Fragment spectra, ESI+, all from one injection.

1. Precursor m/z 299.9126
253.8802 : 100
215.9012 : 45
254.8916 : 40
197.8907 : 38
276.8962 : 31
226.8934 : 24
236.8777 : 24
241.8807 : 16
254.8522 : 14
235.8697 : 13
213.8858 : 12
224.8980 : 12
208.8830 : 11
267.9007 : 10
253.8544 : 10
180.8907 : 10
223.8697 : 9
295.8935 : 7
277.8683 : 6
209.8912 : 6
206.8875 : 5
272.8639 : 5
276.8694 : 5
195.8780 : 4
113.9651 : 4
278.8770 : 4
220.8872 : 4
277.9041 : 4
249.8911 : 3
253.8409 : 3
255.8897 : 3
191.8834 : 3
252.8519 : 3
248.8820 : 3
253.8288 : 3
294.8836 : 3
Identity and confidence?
Likely inorganic or metal-containing ion. Confidence 0.80. Elutes at 11.3 min.

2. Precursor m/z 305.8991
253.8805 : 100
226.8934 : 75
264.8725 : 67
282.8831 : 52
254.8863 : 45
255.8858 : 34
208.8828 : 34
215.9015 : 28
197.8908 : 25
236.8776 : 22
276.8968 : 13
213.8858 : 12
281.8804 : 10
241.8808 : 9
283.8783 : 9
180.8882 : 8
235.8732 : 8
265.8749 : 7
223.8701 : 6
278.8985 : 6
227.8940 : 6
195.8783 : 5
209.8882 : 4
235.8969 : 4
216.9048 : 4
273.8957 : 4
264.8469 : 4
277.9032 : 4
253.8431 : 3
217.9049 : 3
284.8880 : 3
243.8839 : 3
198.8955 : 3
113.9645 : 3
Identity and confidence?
Likely inorganic or metal-containing ion. Confidence 0.80. Elutes at 11.3 min.

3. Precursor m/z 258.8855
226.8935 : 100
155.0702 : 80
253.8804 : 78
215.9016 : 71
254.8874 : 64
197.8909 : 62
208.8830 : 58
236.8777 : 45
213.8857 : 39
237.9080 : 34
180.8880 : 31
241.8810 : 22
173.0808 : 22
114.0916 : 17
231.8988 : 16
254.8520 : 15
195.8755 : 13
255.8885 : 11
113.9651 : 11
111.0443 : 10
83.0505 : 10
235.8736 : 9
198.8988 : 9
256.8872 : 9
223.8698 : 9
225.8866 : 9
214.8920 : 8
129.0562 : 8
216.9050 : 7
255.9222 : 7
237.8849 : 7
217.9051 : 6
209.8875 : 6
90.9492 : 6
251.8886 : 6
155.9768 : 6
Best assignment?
Best ion formula, uncertain: C5HBrNaO6+. Some main peaks are unassigned, so the spectrum may be mixed. Elutes at 11.3 min.

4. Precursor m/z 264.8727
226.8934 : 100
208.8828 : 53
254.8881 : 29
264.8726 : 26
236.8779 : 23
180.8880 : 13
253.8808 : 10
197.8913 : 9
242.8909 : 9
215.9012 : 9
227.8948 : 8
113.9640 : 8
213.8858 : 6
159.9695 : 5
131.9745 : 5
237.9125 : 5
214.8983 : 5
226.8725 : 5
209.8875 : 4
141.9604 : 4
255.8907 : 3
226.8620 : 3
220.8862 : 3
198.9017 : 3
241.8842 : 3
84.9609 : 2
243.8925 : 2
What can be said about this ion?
Likely inorganic or metal-containing ion. Confidence 0.80. Elutes at 11.3 min.

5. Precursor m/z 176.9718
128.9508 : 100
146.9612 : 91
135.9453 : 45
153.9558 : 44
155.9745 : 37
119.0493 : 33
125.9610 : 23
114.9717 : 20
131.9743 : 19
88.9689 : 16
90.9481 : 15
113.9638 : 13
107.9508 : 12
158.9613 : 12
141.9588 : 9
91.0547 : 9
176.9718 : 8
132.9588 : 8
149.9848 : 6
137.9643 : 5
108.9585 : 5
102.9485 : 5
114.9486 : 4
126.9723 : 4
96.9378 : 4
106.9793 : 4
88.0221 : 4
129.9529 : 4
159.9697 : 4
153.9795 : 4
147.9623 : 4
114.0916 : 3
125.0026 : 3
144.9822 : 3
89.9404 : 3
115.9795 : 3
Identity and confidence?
Likely inorganic or metal-containing ion. Confidence 0.80. Elutes at 11.3 min.

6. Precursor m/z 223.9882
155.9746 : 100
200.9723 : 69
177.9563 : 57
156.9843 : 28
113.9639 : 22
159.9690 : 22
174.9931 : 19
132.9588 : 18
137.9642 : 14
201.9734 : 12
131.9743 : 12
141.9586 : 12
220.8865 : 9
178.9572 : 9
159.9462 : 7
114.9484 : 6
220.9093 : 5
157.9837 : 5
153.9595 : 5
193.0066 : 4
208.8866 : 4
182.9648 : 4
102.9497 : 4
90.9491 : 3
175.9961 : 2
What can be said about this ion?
Likely inorganic or metal-containing ion. Confidence 0.80. Elutes at 11.3 min.

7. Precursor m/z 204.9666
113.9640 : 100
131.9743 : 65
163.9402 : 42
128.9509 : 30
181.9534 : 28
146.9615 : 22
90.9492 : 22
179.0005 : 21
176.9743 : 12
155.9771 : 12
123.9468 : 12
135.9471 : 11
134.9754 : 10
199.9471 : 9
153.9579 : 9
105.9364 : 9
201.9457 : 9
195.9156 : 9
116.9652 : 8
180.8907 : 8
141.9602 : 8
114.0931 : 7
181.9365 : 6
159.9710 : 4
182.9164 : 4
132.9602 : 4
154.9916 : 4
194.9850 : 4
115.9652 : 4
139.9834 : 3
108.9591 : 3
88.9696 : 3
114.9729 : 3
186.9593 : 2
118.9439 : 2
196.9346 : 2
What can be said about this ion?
Likely inorganic or metal-containing ion. Confidence 0.80. Elutes at 11.4 min.

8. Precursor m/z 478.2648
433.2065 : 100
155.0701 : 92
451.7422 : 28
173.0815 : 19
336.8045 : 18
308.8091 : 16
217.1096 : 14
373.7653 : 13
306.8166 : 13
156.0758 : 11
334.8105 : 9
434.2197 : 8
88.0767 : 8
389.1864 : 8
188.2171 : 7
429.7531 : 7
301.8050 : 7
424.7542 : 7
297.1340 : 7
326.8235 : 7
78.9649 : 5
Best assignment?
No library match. Tentative formulas, best first: C22H40NO10+ (42% of fragment height). Mass differences fit C2H7N to 433.2065. By mass alone: 88.0767 C4H10NO+. Elutes at 11.3 min.

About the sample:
Source: Homo sapiens
MS platform: Q Exactive
Study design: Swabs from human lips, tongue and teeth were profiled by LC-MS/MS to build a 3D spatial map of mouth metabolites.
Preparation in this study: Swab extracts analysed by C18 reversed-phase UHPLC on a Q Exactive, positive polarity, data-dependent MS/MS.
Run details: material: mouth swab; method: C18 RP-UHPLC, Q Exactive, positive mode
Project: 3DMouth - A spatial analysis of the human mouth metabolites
